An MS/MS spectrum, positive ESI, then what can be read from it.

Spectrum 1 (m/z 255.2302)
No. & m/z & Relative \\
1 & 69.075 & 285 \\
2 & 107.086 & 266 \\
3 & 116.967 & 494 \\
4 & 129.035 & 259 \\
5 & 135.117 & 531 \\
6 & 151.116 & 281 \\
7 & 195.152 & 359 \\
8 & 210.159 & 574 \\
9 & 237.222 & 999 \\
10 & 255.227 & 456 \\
Tentative composition C16H31O2+. tR 51 s.

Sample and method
Organism or sample type: Rattus norvegicus
Material: mammary gland fat pad
Method: QTOF positive mode
Study: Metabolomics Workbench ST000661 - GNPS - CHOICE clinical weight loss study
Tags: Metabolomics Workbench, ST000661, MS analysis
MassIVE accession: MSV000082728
